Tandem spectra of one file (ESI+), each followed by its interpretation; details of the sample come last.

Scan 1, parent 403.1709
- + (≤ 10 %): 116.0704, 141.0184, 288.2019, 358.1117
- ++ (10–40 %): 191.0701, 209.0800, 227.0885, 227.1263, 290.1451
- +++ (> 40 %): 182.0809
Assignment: Fragments with one fitting formula: 141.0184 C6H5O4+, 116.0704 C5H10NO2+. Formula candidates: C18H31N2O4S2+, score 0.16. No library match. Elutes at 7.5 min.

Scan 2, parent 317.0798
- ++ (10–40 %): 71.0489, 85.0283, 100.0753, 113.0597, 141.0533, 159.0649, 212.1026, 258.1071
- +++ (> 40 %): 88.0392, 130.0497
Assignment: Tentative composition C12H17N2O6S+. Confidence 0.58. Elutes at 7.5 min.

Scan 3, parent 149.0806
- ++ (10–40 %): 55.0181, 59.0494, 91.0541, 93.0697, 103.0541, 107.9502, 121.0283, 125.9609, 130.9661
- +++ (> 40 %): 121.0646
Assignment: Fragment formulas: 59.0494 C3H7O+, 55.0181 C3H3O+. Tentative composition C6H13O4+. Elutes at 7.6 min.

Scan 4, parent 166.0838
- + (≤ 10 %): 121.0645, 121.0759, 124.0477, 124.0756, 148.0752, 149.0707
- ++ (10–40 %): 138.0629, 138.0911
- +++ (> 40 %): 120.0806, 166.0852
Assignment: Fragments with one fitting formula: 124.0756 C7H10NO+. No confident formula. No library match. Elutes at 7.6 min.

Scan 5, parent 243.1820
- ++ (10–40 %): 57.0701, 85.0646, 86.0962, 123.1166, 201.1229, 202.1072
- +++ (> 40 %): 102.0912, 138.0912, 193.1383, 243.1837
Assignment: Fragments with one fitting formula: 138.0912 C8H12NO+, 123.1166 C9H15+, 102.0912 C5H12NO+, 86.0962 C5H12N+, 57.0701 C4H9+. No confident formula. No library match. Elutes at 7.6 min.

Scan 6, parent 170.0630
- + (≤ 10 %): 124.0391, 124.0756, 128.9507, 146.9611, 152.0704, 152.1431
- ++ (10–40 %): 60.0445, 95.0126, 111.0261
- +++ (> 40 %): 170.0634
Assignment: Fragments: 124.0756 C7H10NO+, 111.0261 C6H7S+, 60.0445 C2H6NO+. Likely formula C8H11NOS ([M+H]+, ion C8H12NOS+). Confidence 0.84. Elutes at 7.6 min.

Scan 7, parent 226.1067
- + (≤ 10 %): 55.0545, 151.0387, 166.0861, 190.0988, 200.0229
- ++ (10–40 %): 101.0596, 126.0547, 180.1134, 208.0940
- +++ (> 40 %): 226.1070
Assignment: Mass differences fit C2H4O2 to 166.0861. Likely formula C11H15NO4 ([M+H]+, ion C11H16NO4+). Confidence 0.80. Elutes at 7.6 min.

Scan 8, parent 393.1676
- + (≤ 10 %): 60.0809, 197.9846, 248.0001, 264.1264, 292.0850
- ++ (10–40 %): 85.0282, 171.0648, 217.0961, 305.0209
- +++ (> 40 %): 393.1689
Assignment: Mass differences fit C5H7NO3 to 264.1264. Tentative composition C16H29N2O7S+. A better scan would help confirm this. Confidence 0.72. Elutes at 7.6 min.
Possible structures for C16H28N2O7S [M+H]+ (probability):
  CC(=O)NC(CSC(C)CC(=O)OC(CC(=O)[O-])C[N+](C)(C)C)C(=O)O (in silico) (0.09)
  CC(=O)NC(CSCC(C)C(=O)OC(CC(=O)[O-])C[N+](C)(C)C)C(=O)O (in silico) (0.03)
  not listed (0.88)

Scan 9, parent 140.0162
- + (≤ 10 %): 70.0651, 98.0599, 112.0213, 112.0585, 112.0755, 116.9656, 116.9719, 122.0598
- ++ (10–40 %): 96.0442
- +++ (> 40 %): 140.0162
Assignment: Mass differences fit CO to 112.0213. Likely formula C6H7NO2S ([M+H-H2O]+, ion C6H6NOS+). Class: Azoles. A better scan would help confirm this. Confidence 0.81. Elutes at 7.6 min.
Possible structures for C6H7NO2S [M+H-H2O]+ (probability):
  3-(1,3-thiazol-2-yl)propanoic acid, O=C(O)CCc1nccs1 (0.12)
  not listed (0.88)

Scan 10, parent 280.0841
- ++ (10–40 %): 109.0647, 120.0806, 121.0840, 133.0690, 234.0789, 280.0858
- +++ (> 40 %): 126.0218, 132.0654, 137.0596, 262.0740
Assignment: Mass differences fit H2O to 262.0740, CH2O2 to 234.0789. Peaks explained: 262.0740 C10H16NO5S+, 234.0789 C9H16NO4S+, 137.0596 C8H9O2+, 133.0690 C6H13OS+, 132.0654 C5H10NO3+, 126.0218 C2H8NO3S+. A weak lead: FA 8:2;O2 amide of taurine, C10H17NO6S, [M+H]+. Confidence 0.59. Elutes at 7.6 min.

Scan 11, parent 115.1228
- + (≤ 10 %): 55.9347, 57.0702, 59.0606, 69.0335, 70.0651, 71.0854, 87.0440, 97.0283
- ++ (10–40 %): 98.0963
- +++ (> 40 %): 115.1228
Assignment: Mass differences fit NH3 to 98.0963, C2H7N to 70.0651, C4H8 to 59.0606. Likely formula C6H14N2 ([M+H]+, ion C6H15N2+). Confidence 0.81. Elutes at 7.7 min.

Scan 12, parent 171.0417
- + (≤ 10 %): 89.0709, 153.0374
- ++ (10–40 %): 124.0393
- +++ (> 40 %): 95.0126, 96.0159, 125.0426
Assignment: Tentative composition C9H8NaO2+. This ion alone may not settle the call. Much of the strong signal is not assigned to this ion. Elutes at 7.7 min.

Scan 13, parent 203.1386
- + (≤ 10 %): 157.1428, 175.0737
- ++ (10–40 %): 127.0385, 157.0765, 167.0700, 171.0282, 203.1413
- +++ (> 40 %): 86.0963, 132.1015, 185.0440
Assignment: Assigned ions: 132.1015 C6H14NO2+, 86.0963 C5H12N+. Likely formula C9H18N2O3 ([M+H]+, ion C9H19N2O3+). Class: Carboxylic acids and derivatives. Confidence 0.85. Elutes at 7.7 min.
Possible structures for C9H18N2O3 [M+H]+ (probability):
  Ala-Ile, CCC(C)C(NC(=O)C(C)N)C(=O)O (0.36)
  Ala-Leu, CC(C)CC(NC(=O)C(C)N)C(=O)O (0.11)
  not listed (0.53)

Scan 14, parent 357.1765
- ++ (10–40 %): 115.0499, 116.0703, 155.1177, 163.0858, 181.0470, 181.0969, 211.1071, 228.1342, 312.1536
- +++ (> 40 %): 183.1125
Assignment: Mass differences fit C5H7NO3 to 228.1342. Tentative composition C15H25N4O6+. Confidence 0.81. Elutes at 7.7 min.

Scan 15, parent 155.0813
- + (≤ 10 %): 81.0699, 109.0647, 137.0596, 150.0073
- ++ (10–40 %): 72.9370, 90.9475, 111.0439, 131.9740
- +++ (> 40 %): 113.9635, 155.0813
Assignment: Composition C7H11N2O2+; not identified further. A better scan would help confirm this. Elutes at 7.7 min.

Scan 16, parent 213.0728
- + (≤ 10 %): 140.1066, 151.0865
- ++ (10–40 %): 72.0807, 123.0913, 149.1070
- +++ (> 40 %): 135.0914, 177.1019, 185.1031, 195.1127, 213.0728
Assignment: Composition C8H14NaO5+; not identified further. This ion alone may not settle the call. Elutes at 7.8 min.

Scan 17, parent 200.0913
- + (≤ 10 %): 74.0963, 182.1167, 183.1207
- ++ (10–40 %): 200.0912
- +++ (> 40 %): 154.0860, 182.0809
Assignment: Mass differences fit H2O to 182.0809, CH2O2 to 154.0860. Composition C9H14NO4+; not identified further. Class: Carboxylic acids and derivatives. A better scan would help confirm this. Confidence 0.95. Elutes at 7.8 min.
Possible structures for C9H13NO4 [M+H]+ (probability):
  1-butanoyl-5-oxopyrrolidine-2-carboxylic acid, CCCC(=O)N1C(=O)CCC1C(=O)O (0.16)
  1-(2-methylpropanoyl)-5-oxopyrrolidine-2-carboxylic acid, CC(C)C(=O)N1C(=O)CCC1C(=O)O (0.08)
  1-(2-oxobutanoyl)pyrrolidine-2-carboxylic acid, CCC(=O)C(=O)N1CCCC1C(=O)O (0.06)
  1-(4-oxobutanoyl)pyrrolidine-2-carboxylic acid, O=CCCC(=O)N1CCCC1C(=O)O (0.03)
  not listed (0.67)

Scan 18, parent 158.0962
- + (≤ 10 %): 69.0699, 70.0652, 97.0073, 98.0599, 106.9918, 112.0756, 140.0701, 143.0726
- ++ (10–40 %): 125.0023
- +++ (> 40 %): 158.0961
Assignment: Tentative composition C11H12N+. Elutes at 7.8 min.

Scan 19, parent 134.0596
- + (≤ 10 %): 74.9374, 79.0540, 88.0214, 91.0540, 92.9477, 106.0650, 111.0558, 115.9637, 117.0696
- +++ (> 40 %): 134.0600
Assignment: Mass differences fit CO to 106.0650, HNCO to 91.0540. Assigned ions: 106.0650 C7H8N+, 91.0540 C7H7+, 79.0540 C6H7+. Likely formula C8H7NO ([M+H]+, ion C8H8NO+). Elutes at 7.8 min.

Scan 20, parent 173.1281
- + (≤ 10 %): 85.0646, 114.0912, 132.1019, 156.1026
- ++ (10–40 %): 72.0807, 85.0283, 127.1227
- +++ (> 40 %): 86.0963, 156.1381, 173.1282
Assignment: Mass differences fit CH2O2 to 127.1227. Likely formula C8H16N2O2 ([M+H]+, ion C8H17N2O2+). Confidence 0.94. Elutes at 7.8 min.
Possible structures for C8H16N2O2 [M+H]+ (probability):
  N-(4-aminobutyl)-3-oxobutanamide, CC(=O)CC(=O)NCCCCN (0.07)
  N-(4-aminobutyl)-4-oxobutanamide, NCCCCNC(=O)CCC=O (in silico) (0.06)
  N-(4-acetamidobutyl)acetamide, CC(=O)NCCCCNC(C)=O (0.05)
  CCC(C)C(NC(C)=N)C(=O)O (in silico) (0.03)
  CC(=O)C(=O)NCCCCCN (in silico) (0.03)
  not listed (0.76)

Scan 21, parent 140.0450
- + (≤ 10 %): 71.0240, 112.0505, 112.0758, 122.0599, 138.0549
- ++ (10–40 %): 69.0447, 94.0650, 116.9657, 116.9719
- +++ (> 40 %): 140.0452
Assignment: Mass differences fit CO to 112.0505. Tentative composition C5H6N3O2+. Elutes at 7.9 min.

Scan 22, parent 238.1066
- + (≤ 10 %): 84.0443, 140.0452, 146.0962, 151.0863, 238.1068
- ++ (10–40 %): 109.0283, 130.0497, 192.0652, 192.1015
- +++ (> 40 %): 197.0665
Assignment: Mass differences fit CH2O2 to 192.1015, C2H6O to 192.0652. Assigned ions: 192.1015 C11H14NO2+, 192.0652 C10H10NO3+, 130.0497 C5H8NO3+, 109.0283 C6H5O2+. Composition C12H16NO4+; not identified further. Class: Carboxylic acids and derivatives. Confidence 0.99. Elutes at 7.9 min.

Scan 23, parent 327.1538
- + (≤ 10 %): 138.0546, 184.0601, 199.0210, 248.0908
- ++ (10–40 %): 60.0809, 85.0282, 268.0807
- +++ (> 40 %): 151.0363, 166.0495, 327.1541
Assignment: Mass differences fit C3H9N to 268.0807. Likely formula C15H22N2O6 ([M+H]+, ion C15H23N2O6+). Confidence 0.71. Elutes at 7.9 min.

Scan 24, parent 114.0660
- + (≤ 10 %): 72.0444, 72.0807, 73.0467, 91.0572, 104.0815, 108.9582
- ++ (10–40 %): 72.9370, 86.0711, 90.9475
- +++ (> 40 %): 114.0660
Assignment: Mass differences fit CO to 86.0711. Tentative composition C4H8N3O+. This spectrum alone may not be enough to confirm it. Elutes at 7.9 min.

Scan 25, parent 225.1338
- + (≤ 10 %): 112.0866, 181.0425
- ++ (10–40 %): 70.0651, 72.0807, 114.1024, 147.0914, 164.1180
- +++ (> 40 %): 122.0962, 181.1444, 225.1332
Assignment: Mass differences fit CO2 to 181.1444. Assigned ions: 181.1444 C9H17N4+, 164.1180 C9H14N3+, 147.0914 C9H11N2+, 122.0962 C8H12N+, 114.1024 C5H12N3+, 70.0651 C4H8N+. Likely formula C10H16N4O2 ([M+H]+, ion C10H17N4O2+). Confidence 0.71. Elutes at 7.9 min.

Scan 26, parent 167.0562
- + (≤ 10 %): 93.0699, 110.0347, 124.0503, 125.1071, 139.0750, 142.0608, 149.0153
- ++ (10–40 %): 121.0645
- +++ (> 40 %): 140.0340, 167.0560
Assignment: Mass differences fit HNCO to 124.0503. Composition C6H7N4O2+; not identified further. A better scan would help confirm this. Elutes at 7.9 min.

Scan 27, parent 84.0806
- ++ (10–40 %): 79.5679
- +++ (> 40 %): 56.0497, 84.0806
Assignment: Mass differences fit C2H4 to 56.0497. Composition C5H10N+; not identified further. A better scan would help confirm this. Confidence 0.98. Elutes at 7.9 min.
Possible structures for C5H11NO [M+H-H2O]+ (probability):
  Prolinol, OCC1CCCN1 (0.08)
  piperidin-4-ol, OC1CCNCC1 (0.03)
  not listed (0.89)

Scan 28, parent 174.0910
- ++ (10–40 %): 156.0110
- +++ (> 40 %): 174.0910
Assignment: Composition C11H12NO+; not identified further. A better scan would help confirm this. Elutes at 7.9 min.

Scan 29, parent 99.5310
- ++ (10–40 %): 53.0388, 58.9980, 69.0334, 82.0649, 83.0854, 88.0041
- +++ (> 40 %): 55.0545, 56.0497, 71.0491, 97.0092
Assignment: No confident formula. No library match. Elutes at 8.0 min.

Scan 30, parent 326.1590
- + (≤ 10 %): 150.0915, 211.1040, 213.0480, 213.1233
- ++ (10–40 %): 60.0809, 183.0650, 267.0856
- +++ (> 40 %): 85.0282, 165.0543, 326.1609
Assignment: Mass differences fit C3H9N to 267.0856. Assigned ions: 267.0856 C13H15O6+, 165.0543 C9H9O3+, 85.0282 C4H5O2+, 60.0809 C3H10N+. Likely formula C16H23NO6 ([M+H]+, ion C16H24NO6+). Confidence 0.75. Elutes at 8.0 min.
Possible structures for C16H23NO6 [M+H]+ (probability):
  C[N+](C)(C)CC(CC(=O)[O-])OC(=O)CCc1cc(O)cc(O)c1 (in silico) (0.13)
  not listed (0.87)

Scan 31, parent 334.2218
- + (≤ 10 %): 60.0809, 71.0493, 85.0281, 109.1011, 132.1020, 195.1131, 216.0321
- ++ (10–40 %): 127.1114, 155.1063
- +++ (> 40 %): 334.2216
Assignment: Formula candidates: C16H32NO6+, score 0.81. Under C16H32NO6+: fragment formulas: 155.1063 C9H15O2+, 127.1114 C8H15O+. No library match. Elutes at 8.0 min.

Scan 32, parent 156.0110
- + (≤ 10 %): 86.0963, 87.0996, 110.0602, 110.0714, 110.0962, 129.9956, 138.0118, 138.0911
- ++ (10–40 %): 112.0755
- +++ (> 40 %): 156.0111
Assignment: Composition C6H6NO2S+; not identified further. This ion alone may not settle the call. Elutes at 8.0 min.

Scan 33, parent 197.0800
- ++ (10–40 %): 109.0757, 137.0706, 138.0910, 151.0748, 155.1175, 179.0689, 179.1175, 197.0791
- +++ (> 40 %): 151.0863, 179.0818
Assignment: Mass differences fit H2O to 179.0689, CH2O2 to 151.0748. Tentative composition C10H13O4+. Elutes at 8.0 min.

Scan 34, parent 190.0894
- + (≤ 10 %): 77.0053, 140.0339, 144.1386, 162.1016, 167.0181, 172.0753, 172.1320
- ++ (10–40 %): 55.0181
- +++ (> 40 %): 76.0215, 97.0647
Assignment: Formula candidates: C8H16NO2S+, score 0.87. If right, neutral C8H15NO2S, [M+H]+. Under C8H16NO2S+: assigned ions: 97.0647 C6H9O+, 77.0053 C2H5OS+, 76.0215 C2H6NS+, 55.0181 C3H3O+. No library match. Elutes at 8.0 min.

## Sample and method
Source: Homo sapiens
Run details: material: urine; method: LC-MS/MS positive, data-dependent MS2 setting IE2; treatment: smokers
Dataset: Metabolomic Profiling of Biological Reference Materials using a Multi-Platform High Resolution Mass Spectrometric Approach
